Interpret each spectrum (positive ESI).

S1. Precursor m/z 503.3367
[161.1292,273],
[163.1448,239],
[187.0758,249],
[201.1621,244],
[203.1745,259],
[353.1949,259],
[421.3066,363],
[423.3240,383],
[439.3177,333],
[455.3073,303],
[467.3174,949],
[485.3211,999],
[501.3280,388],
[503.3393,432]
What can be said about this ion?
Tentative composition C30H47O6+. A better scan would help confirm this. tR 6.1 min.

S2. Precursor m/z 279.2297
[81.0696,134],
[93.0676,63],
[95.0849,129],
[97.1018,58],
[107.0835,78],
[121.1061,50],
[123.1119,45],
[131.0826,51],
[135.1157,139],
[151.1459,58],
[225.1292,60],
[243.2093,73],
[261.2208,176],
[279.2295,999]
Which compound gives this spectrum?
Composition C18H31O2+; not identified further. tR 6.1 min.

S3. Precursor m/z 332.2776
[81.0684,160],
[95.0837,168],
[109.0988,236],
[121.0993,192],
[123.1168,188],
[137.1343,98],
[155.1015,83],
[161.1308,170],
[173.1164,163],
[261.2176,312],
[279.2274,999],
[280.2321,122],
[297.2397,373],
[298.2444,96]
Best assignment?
Ion C18H38NO4+, likely [M+NH4]+ of C18H34O4; structure open. tR 6.1 min.
Peaks:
297.2397: C18H33O3+ (loss of H2O + NH3)
261.2176: C18H29O+ (loss of H9NO3)
173.1164: C9H17O3+
161.1308: C12H17+
123.1168: C9H15+
121.0993: C9H13+
95.0837: C7H11+
81.0684: C6H9+

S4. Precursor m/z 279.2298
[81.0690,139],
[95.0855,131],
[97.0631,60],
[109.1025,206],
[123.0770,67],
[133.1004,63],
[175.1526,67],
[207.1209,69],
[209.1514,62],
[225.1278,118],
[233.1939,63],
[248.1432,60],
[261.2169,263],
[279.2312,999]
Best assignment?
Composition C18H31O2+; not identified further. tR 6.2 min.

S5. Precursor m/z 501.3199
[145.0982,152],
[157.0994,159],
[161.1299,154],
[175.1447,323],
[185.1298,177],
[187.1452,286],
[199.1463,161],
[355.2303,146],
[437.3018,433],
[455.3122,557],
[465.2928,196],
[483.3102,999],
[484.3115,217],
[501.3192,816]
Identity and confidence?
Composition C30H45O6+; not identified further. tR 6.2 min.
Peaks:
501.3192: precursor
465.2928: C30H41O4+ (loss of 2 H2O)
455.3122: C29H43O4+ (loss of CH2O2)
437.3018: C29H41O3+ (loss of CH2O2 + H2O)
199.1463: C15H19+
187.1452: C14H19+
185.1298: C14H17+
157.0994: C12H13+

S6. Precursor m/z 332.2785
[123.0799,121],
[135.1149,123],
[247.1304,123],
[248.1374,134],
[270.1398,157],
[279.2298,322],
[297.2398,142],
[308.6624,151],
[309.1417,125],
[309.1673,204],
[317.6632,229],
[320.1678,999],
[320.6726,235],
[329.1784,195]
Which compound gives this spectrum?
Composition C18H38NO4+; not identified further. A better scan would help confirm this. Some main peaks are unassigned, so the spectrum may be mixed. tR 6.2 min.

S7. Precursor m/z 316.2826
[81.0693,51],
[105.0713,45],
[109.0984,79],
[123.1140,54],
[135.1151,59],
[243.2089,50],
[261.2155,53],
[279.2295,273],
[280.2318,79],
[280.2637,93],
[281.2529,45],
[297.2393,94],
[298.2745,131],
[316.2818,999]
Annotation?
Composition C18H38NO3+; not identified further. A better scan would help confirm this. tR 6.2 min.

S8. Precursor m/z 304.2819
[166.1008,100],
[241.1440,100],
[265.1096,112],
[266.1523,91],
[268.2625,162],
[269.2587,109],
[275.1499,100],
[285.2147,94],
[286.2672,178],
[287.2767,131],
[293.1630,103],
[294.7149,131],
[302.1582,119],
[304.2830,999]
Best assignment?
Tentative composition C17H38NO3+. A better scan would help confirm this. tR 6.2 min.

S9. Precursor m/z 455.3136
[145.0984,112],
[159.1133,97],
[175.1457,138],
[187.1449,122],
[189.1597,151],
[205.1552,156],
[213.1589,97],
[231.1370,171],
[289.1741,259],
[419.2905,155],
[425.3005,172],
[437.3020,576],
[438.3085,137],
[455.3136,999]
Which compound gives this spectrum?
Composition C29H43O4+; not identified further. A better scan would help confirm this. tR 6.2 min.

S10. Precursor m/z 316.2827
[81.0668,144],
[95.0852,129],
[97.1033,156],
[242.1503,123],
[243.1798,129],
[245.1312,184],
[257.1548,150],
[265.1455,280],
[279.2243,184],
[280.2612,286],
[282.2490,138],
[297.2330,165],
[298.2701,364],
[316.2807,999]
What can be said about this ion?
Composition C18H38NO3+; not identified further. tR 6.2 min.

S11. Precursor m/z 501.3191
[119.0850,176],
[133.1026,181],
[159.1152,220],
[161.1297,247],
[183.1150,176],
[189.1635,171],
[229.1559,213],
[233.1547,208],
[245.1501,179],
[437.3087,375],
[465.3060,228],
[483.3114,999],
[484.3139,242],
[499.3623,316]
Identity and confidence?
Tentative composition C30H45O6+. tR 6.2 min.

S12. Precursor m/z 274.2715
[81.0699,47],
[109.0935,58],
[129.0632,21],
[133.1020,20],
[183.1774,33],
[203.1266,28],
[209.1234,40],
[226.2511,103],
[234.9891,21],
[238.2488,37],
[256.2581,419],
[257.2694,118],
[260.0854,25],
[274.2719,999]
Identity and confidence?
Ion C16H36NO2+, likely [M+H]+ of C16H35NO2; structure open. tR 6.2 min.

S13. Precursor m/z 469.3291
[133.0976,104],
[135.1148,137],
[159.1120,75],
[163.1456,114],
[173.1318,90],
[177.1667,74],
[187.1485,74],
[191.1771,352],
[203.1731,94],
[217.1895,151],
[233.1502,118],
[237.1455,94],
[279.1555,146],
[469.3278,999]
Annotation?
Composition C30H45O4+; not identified further. tR 6.3 min.

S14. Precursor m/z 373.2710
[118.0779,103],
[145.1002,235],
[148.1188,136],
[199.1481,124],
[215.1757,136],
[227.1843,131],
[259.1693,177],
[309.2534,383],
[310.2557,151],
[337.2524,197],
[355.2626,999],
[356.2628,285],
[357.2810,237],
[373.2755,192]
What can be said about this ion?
Composition C24H37O3+; not identified further. tR 6.3 min.

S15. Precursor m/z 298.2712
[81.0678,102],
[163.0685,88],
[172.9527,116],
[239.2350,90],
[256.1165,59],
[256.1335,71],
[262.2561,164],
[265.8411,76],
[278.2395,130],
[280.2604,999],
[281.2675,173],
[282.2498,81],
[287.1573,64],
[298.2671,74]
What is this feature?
Ion C18H36NO2+, likely [M+H]+ of C18H35NO2; structure open. tR 6.3 min.
Peaks:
280.2604: C18H34NO+ (loss of H2O)
239.2350: C16H31O+ (loss of C2H5NO)

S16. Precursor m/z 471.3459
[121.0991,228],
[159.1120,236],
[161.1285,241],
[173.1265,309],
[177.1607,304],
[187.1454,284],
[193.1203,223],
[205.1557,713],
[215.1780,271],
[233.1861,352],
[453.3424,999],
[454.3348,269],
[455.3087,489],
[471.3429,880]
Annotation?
Tentative composition C30H47O4+. Some main peaks are unassigned, so the spectrum may be mixed. tR 6.4 min.

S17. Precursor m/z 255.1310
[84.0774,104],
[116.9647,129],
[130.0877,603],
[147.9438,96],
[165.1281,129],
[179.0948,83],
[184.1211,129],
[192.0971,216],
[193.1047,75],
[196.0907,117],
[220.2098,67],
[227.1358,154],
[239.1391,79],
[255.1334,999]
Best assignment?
Composition C12H19N2O4+; not identified further. A better scan would help confirm this. tR 6.4 min.

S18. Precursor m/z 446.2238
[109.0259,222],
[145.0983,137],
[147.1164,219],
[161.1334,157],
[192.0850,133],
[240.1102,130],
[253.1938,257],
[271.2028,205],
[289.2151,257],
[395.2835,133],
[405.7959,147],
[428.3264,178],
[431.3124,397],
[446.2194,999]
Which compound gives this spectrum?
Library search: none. No formula scored well. Small ions: 147.1164 C11H15+. tR 6.4 min.

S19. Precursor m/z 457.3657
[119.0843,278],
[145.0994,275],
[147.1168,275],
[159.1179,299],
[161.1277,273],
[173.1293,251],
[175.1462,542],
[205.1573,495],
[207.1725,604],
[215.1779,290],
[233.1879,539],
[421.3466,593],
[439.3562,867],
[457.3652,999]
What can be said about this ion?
Ion C30H49O3+, likely [M+H]+ of C30H48O3; structure open. tR 6.5 min.
Peaks:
457.3652: precursor
439.3562: C30H47O2+ (loss of H2O)
233.1879: C16H25O+
215.1779: C16H23+
207.1725: C14H23O+
205.1573: C14H21O+
175.1462: C13H19+
145.0994: C11H13+
119.0843: C9H11+

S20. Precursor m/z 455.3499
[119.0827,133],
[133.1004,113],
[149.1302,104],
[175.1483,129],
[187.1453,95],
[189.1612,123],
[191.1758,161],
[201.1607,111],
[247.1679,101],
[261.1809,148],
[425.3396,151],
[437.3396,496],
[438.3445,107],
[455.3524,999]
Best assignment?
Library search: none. No formula scored well. Losses from the precursor: H2O to 437.3396, CH2O to 425.3396. Small ions: 133.1004 C10H13+. tR 6.5 min.

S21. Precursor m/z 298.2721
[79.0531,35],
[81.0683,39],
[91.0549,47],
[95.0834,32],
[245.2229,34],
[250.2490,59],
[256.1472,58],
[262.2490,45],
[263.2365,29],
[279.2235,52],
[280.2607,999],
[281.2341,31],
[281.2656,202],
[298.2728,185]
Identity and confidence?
Tentatively the lipid SPB 18:2;O2 (C18H35NO2, [M+H]+). tR 6.6 min.
Peaks:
298.2728: precursor
280.2607: C18H34NO+ (loss of H2O)
262.2490: C18H32N+ (loss of 2 H2O)
250.2490: C17H32N+ (loss of CH4O2)

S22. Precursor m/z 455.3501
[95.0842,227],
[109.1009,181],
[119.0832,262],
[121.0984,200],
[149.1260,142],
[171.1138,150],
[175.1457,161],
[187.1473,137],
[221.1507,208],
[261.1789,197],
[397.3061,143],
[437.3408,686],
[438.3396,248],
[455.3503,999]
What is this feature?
Composition C30H47O3+; not identified further. tR 6.6 min.

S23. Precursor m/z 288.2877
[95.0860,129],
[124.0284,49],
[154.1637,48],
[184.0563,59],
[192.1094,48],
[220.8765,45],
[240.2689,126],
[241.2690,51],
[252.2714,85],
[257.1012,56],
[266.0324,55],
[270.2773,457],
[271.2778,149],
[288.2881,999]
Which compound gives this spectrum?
Ion C17H38NO2+, likely [M+H]+ of C17H37NO2; structure open. tR 6.6 min.

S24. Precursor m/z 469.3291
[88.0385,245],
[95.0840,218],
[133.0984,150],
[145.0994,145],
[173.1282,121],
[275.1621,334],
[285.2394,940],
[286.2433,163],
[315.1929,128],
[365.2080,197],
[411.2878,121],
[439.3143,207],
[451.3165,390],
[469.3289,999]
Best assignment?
Composition C30H45O4+; not identified further. A better scan would help confirm this. tR 6.6 min.
Peaks:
469.3289: precursor
451.3165: C30H43O3+ (loss of H2O)
439.3143: C29H43O3+ (loss of CH2O)
411.2878: C27H39O3+ (loss of C3H6O)
315.1929: C20H27O3+
285.2394: C17H33O3+
275.1621: C17H23O3+
145.0994: C11H13+
95.0840: C7H11+

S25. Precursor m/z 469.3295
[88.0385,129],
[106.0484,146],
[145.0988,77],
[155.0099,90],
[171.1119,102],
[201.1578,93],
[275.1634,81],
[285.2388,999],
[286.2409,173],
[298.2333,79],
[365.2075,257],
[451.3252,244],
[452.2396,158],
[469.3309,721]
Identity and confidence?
Composition C30H45O4+; not identified further. A better scan would help confirm this. tR 6.6 min.

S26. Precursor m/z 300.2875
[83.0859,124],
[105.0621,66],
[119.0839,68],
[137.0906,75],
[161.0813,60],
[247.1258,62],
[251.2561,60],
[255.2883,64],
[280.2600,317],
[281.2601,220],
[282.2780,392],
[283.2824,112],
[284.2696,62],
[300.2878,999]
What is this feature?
Composition C18H38NO2+; not identified further. tR 6.6 min.

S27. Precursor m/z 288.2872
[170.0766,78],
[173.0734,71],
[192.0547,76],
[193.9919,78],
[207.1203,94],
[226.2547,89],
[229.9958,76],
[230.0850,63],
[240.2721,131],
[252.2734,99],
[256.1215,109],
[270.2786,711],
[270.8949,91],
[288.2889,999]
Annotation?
Tentative composition C17H38NO2+. tR 6.6 min.

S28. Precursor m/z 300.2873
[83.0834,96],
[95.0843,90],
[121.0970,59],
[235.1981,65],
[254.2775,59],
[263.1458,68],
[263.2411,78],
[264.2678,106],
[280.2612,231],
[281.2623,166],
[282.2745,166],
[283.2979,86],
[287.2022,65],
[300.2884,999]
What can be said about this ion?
Composition C18H38NO2+; not identified further. tR 6.6 min.

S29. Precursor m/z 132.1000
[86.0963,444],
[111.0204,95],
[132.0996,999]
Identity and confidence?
Likely Leucine, CC(C)CC(N)C(=O)O or a close isomer (C6H13NO2, [M+H]+). Likely class: Carboxylic acids and derivatives. tR 6.6 min.
Peaks:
132.0996: precursor
86.0963: C5H12N+ (loss of CH2O2)
Chance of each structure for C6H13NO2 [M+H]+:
Leucine, CC(C)CC(N)C(=O)O, p=0.72
Isoleucine, CCC(C)C(N)C(=O)O, p=0.05
other, p=0.23

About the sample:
Organism or sample type: Mus musculus
MS platform: maXis
Preparation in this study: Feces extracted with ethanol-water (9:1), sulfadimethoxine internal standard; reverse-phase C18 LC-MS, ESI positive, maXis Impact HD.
Genotype: wild type
Treatment: normal chow diet
Extract: ethanol-water (9:1)
Antibiotics: none
Material: feces
Time: 11 months
Health: NASH,lean, adenomas
Method: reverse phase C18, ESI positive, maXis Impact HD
Strain: C57Bl/6
Title: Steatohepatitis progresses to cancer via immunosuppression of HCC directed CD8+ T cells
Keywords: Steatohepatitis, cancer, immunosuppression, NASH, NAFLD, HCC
